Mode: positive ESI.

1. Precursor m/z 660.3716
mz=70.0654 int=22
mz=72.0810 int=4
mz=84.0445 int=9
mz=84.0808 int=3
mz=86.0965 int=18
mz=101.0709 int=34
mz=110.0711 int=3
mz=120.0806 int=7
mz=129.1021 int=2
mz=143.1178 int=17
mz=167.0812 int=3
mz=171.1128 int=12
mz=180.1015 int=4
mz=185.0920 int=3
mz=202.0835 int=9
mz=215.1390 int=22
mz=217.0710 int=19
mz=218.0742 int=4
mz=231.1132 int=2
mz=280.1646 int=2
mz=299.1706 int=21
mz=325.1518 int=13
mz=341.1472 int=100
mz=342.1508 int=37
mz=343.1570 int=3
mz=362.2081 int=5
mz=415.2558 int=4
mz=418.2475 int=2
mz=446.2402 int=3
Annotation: Ion C32H50N7O8+, likely [M+H]+ of C32H49N7O8; structure open. Likely class: Polypeptides. This scan alone may not settle the call. Confidence 0.90. Retention 3.5 min.
Structure candidates for C32H49N7O8 [M+H]+, most likely first: CC(C)CC(NC(=O)CN)C(=O)NC(CCC(N)=O)C(=O)NC(Cc1ccccc1)C(=O)N1CCCC1C(=O)NC(C(=O)O)C(C)C (in silico) (12%); other (88%)
Peak assignments: m/z 70.0654 C4H8N+; m/z 72.0810 C4H10N+; m/z 84.0445 C4H6NO+; m/z 86.0965 C5H12N+; m/z 101.0709 C4H9N2O+; m/z 120.0806 C8H10N+; m/z 143.1178 C7H15N2O+; m/z 171.1128 C8H15N2O2+; m/z 202.0835 C8H8N7+; m/z 215.1390 C10H19N2O3+

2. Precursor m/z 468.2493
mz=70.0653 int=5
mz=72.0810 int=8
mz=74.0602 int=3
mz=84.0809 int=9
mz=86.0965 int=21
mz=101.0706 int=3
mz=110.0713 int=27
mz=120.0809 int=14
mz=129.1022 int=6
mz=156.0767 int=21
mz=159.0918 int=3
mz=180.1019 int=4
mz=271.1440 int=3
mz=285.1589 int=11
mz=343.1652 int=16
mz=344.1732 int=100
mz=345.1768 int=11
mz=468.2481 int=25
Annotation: Tentative formulas, best first: C26H34N3O5+ (95% of fragment height). Fragments with one fitting formula: 156.0767 C6H10N3O2+, 129.1022 C6H13N2O+, 120.0809 C8H10N+, 110.0713 C5H8N3+, 86.0965 C5H12N+, 84.0809 C5H10N+, 72.0810 C4H10N+, 70.0653 C4H8N+. Retention 3.6 min.

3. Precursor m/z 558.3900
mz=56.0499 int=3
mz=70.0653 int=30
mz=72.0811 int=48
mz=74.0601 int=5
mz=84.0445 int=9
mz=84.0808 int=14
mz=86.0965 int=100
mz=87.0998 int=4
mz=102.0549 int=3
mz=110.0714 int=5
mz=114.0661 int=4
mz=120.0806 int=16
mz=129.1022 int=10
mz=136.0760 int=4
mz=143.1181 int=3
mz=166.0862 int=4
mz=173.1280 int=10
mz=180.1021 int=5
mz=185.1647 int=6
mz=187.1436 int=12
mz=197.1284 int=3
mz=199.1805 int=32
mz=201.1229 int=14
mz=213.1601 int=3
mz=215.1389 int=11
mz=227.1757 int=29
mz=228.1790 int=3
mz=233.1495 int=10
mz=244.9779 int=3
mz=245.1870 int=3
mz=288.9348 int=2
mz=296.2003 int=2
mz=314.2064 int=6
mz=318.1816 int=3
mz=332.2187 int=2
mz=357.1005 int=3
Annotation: Tentative formulas, best first: C32H52N3O5+ (100% of fragment height). Fragments with one fitting formula: 129.1022 C6H13N2O+, 120.0806 C8H10N+, 110.0714 C5H8N3+, 86.0965 C5H12N+, 84.0808 C5H10N+, 84.0445 C4H6NO+, 72.0811 C4H10N+, 70.0653 C4H8N+. Retention 3.6 min.

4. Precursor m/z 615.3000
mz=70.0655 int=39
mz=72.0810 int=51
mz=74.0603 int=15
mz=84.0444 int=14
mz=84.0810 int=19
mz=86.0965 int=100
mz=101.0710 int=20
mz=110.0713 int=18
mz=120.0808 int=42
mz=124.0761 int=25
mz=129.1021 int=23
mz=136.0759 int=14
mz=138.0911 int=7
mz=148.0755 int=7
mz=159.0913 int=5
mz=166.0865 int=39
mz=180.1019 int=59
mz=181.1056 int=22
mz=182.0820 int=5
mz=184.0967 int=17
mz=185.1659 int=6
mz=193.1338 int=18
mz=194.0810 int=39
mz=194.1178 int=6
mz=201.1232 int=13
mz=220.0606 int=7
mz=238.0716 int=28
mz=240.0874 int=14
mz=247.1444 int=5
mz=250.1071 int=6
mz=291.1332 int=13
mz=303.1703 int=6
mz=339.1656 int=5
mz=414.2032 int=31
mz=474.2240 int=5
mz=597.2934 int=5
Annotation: Best ion formula, uncertain: C31H43N4O9+. This scan alone may not settle the call. Confidence 0.71. Retention 3.6 min.
Peak assignments: m/z 70.0655 C4H8N+; m/z 72.0810 C4H10N+; m/z 74.0603 C3H8NO+; m/z 84.0444 C4H6NO+; m/z 84.0810 C5H10N+; m/z 86.0965 C5H12N+; m/z 101.0710 C4H9N2O+; m/z 110.0713 C5H8N3+; m/z 120.0808 C8H10N+; m/z 124.0761 C7H10NO+; m/z 129.1021 C6H13N2O+; m/z 136.0759 C8H10NO+; m/z 138.0911 C8H12NO+; m/z 148.0755 C9H10NO+; m/z 159.0913 C10H11N2+; m/z 166.0865 C9H12NO2+; m/z 180.1019 C10H14NO2+; m/z 182.0820 C9H12NO3+; m/z 184.0967 C9H14NO3+; m/z 193.1338 C11H17N2O+; m/z 194.0810 C10H12NO3+; m/z 194.1178 C11H16NO2+; m/z 201.1232 C9H17N2O3+; m/z 220.0606 C11H10NO4+; m/z 238.0716 C11H12NO5+; m/z 240.0874 C11H14NO5+; m/z 247.1444 C14H19N2O2+; m/z 250.1071 C13H16NO4+; m/z 291.1332 C15H19N2O4+; m/z 303.1703 C17H23N2O3+; m/z 414.2032 C22H28N3O5+; m/z 474.2240 C24H32N3O7+; m/z 597.2934 C31H41N4O8+

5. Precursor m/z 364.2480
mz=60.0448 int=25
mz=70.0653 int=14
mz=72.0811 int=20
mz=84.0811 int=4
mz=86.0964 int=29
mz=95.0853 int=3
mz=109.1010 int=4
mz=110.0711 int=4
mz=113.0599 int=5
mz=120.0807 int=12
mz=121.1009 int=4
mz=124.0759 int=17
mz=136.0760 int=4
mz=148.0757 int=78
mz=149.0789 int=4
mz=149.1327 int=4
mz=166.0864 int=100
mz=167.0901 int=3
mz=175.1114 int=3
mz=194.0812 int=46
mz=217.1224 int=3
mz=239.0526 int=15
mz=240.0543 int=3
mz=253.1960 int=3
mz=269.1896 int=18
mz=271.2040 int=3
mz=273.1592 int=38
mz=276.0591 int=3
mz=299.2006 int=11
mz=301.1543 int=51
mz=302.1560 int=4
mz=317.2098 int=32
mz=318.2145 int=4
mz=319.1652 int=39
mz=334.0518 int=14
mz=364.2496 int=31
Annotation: Ion C21H34NO4+, likely [M+H]+ of C21H33NO4; structure open. Confidence 0.78. Retention 3.6 min.
Structure candidates for C21H33NO4 [M+H]+, most likely first: 2-(12-hydroxydodecanoylamino)-3-phenylpropanoic acid, O=C(CCCCCCCCCCCO)NC(Cc1ccccc1)C(=O)O (40%); other (60%)
Peak assignments: m/z 60.0448 C2H6NO+; m/z 70.0653 C4H8N+; m/z 72.0811 C4H10N+; m/z 84.0811 C5H10N+; m/z 86.0964 C5H12N+; m/z 113.0599 C6H9O2+; m/z 120.0807 C8H10N+; m/z 124.0759 C7H10NO+; m/z 136.0760 C8H10NO+; m/z 148.0757 C9H10NO+; m/z 166.0864 C9H12NO2+; m/z 194.0812 C10H12NO3+; m/z 269.1896 C19H25O+; m/z 299.2006 C20H27O2+; m/z 364.2496 C21H34NO4+ precursor

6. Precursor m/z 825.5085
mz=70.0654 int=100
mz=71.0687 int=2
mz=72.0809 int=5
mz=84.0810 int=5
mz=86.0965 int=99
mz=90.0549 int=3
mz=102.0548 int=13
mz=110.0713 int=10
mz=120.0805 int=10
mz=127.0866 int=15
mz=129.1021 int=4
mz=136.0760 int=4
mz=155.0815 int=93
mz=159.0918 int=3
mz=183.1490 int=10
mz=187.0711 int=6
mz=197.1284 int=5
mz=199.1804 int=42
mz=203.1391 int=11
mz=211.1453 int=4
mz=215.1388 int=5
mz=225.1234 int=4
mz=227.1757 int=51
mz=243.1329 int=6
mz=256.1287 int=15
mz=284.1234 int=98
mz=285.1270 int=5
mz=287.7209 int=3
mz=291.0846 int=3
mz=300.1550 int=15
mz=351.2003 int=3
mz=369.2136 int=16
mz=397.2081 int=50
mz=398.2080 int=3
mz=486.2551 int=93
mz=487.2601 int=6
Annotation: Best ion formula, uncertain: C39H69N8O11+. Confidence 0.77. Retention 3.6 min.
Peak assignments: m/z 70.0654 C4H8N+; m/z 72.0809 C4H10N+; m/z 84.0810 C5H10N+; m/z 86.0965 C5H12N+; m/z 102.0548 C4H8NO2+; m/z 110.0713 C5H8N3+; m/z 120.0805 C8H10N+; m/z 127.0866 C6H11N2O+; m/z 136.0760 C8H10NO+; m/z 155.0815 C7H11N2O2+; m/z 183.1490 C10H19N2O+; m/z 187.0711 C7H11N2O4+; m/z 197.1284 C10H17N2O2+; m/z 199.1804 C11H23N2O+; m/z 203.1391 C9H19N2O3+; m/z 215.1388 C10H19N2O3+; m/z 227.1757 C12H23N2O2+; m/z 256.1287 C11H18N3O4+; m/z 284.1234 C12H18N3O5+; m/z 300.1550 C13H22N3O5+; m/z 486.2551 C21H36N5O8+

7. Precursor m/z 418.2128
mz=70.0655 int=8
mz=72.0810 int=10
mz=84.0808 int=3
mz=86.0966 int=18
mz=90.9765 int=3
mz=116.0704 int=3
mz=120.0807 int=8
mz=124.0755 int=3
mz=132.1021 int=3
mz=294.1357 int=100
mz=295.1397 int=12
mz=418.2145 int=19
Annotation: Tentative formulas, best first: C25H28N3O3+ (85% of fragment height). Fragments with one fitting formula: 120.0807 C8H10N+, 86.0966 C5H12N+, 72.0810 C4H10N+, 70.0655 C4H8N+. Retention 3.7 min.

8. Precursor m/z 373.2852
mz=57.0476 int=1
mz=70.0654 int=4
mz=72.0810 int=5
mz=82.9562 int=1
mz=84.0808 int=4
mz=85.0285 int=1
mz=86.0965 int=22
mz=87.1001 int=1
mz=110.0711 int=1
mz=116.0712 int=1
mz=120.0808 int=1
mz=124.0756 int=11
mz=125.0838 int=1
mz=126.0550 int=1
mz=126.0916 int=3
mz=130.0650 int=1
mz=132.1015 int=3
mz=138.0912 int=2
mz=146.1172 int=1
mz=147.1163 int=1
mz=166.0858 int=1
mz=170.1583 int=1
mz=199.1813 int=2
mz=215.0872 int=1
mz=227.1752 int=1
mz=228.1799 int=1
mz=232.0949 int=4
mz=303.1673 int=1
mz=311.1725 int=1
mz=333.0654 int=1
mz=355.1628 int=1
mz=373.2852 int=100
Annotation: Tentative formulas, best first: C23H37N2O2+ (84% of fragment height). Fragments with one fitting formula: 146.1172 C7H16NO2+, 138.0912 C8H12NO+, 132.1015 C6H14NO2+, 130.0650 C9H8N+, 126.0916 C7H12NO+, 124.0756 C7H10NO+, 120.0808 C8H10N+, 86.0965 C5H12N+, 85.0285 C4H5O2+, 84.0808 C5H10N+, 72.0810 C4H10N+, 70.0654 C4H8N+. Retention 3.7 min.

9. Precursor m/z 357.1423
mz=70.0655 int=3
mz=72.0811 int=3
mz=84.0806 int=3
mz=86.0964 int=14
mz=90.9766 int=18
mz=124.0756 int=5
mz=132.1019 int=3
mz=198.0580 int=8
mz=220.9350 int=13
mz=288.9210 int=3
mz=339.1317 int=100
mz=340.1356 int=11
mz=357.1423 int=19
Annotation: Best ion formula, uncertain: C17H22N2NaO5+. Another ion of the same compound would help confirm this. Confidence 0.87. Retention 3.7 min.
Peak assignments: m/z 86.0964 C5H12N+; m/z 124.0756 C7H10NO+; m/z 339.1317 C17H20N2NaO4+; m/z 357.1423 C17H22N2NaO5+ precursor

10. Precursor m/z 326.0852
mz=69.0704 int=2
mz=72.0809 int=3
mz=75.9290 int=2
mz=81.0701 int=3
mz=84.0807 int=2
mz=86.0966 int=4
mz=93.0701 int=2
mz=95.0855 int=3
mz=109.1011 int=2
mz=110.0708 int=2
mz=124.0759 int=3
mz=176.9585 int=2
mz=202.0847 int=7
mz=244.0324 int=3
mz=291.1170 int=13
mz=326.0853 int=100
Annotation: Midazolam, Cc1ncc2n1-c1ccc(Cl)cc1C(c1ccccc1F)=NC2; C18H13ClFN3, [M+H]+. No standard was run. Retention 3.7 min.

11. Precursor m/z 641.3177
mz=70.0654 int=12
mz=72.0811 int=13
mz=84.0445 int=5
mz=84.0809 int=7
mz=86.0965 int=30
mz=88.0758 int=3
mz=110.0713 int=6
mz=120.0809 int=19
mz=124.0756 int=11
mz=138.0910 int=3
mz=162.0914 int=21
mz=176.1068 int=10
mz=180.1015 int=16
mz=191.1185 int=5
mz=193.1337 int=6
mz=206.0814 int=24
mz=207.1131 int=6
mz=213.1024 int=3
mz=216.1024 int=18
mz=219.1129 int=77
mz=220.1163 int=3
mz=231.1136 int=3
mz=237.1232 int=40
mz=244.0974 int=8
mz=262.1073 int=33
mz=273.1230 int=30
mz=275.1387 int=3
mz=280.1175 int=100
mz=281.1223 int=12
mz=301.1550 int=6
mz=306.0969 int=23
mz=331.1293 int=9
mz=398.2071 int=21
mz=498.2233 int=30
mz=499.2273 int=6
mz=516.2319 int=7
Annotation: Tentative formulas, best first: C33H45N4O9+ (100% of fragment height). Fragments with one fitting formula: 124.0756 C7H10NO+, 120.0809 C8H10N+, 110.0713 C5H8N3+, 86.0965 C5H12N+, 84.0809 C5H10N+, 84.0445 C4H6NO+, 72.0811 C4H10N+, 70.0654 C4H8N+. Retention 3.7 min.

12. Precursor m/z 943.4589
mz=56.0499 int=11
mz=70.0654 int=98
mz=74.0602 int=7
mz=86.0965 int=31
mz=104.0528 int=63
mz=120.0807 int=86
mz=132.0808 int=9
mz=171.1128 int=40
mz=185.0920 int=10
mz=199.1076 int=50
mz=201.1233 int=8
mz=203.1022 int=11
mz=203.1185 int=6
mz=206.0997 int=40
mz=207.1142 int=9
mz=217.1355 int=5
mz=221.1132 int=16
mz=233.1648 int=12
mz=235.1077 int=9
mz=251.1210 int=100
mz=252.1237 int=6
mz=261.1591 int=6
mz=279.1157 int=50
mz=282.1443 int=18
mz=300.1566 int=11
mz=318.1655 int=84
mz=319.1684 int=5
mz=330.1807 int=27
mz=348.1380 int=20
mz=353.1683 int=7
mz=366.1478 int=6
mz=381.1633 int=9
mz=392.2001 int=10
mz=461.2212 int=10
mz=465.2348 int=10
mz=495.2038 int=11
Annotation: Fragments with one fitting formula: 171.1128 C8H15N2O2+, 132.0808 C9H10N+, 120.0807 C8H10N+, 86.0965 C5H12N+, 74.0602 C3H8NO+, 70.0654 C4H8N+, 56.0499 C3H6N+. Retention 3.8 min.

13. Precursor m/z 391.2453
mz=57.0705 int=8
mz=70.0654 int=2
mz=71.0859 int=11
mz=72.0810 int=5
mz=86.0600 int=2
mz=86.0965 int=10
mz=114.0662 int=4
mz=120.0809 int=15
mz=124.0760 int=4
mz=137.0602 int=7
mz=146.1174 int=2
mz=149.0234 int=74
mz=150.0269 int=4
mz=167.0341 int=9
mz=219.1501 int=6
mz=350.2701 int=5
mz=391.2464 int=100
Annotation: Fragments with one fitting formula: 137.0602 C8H9O2+, 124.0760 C7H10NO+, 120.0809 C8H10N+, 114.0662 C4H8N3O+, 86.0965 C5H12N+, 72.0810 C4H10N+, 71.0859 C5H11+, 57.0705 C4H9+. Retention 3.8 min.

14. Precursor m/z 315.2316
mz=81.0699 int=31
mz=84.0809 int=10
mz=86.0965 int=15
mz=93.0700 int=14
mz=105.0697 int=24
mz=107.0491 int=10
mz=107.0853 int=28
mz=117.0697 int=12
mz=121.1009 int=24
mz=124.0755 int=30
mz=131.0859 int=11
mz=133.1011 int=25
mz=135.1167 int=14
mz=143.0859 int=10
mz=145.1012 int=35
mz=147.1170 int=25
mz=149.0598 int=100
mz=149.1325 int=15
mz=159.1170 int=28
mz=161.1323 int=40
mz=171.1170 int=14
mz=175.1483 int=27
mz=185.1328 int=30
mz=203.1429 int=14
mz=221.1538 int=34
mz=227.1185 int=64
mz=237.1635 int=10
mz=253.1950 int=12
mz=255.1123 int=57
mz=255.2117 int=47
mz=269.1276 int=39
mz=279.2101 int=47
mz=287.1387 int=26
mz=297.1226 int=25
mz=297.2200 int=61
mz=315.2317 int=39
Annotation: Losses from the precursor: 2 H2O to 279.2101, C2H4O2 to 255.2117. Fragments with one fitting formula: 171.1170 C13H15+, 161.1323 C12H17+, 159.1170 C12H15+, 149.1325 C11H17+, 147.1170 C11H15+, 145.1012 C11H13+, 143.0859 C11H11+, 135.1167 C10H15+, 133.1011 C10H13+, 131.0859 C10H11+, 121.1009 C9H13+, 117.0697 C9H9+, 107.0853 C8H11+, 107.0491 C7H7O+, 105.0697 C8H9+, 93.0700 C7H9+, 86.0965 C5H12N+, 84.0809 C5H10N+, 81.0699 C6H9+. Retention 3.8 min.

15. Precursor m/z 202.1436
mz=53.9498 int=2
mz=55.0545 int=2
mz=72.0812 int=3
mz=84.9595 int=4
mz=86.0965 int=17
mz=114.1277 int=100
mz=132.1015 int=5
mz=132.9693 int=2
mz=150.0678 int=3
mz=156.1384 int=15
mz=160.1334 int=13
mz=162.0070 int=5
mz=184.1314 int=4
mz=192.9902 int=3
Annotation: Likely N-Acetylaminooctanoic acid, CCCCCCC(NC(C)=O)C(=O)O (C10H19NO3, [M+H]+). Likely class: Carboxylic acids and derivatives. Confidence 0.71. Retention 3.8 min.
Structure candidates for C10H19NO3 [M+H]+, most likely first: N-Acetylaminooctanoic acid, CCCCCCC(NC(C)=O)C(=O)O (71%); other (29%)
Peak assignments: m/z 86.0965 C5H12N+; m/z 114.1277 C7H16N+; m/z 132.1015 C6H14NO2+; m/z 156.1384 C9H18NO+; m/z 160.1334 C8H18NO2+

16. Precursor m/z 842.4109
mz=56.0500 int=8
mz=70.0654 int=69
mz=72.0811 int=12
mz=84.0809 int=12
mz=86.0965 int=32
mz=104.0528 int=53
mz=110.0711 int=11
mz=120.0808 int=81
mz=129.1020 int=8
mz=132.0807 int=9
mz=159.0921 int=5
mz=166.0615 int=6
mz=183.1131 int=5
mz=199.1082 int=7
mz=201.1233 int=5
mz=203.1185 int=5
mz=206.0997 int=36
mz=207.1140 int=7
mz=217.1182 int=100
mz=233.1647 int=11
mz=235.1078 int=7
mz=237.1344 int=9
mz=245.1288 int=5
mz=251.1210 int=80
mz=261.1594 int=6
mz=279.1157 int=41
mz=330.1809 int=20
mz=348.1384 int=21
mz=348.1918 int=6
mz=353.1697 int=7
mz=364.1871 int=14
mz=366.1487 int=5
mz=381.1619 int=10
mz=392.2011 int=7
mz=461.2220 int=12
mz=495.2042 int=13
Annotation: Fragments with one fitting formula: 132.0807 C9H10N+, 129.1020 C6H13N2O+, 120.0808 C8H10N+, 110.0711 C5H8N3+, 86.0965 C5H12N+, 84.0809 C5H10N+, 72.0811 C4H10N+, 70.0654 C4H8N+, 56.0500 C3H6N+. Retention 3.8 min.

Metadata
Organism or sample type: Homo sapiens
Mass spectrometer: Q Exactive
Preparation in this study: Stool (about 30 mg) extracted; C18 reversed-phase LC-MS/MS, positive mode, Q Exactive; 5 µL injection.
Material: feces
Clinical group: inflammatory bowel disease
Method: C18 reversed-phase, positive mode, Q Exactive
Dataset: SEED - Hyperbaric
Tags: stool
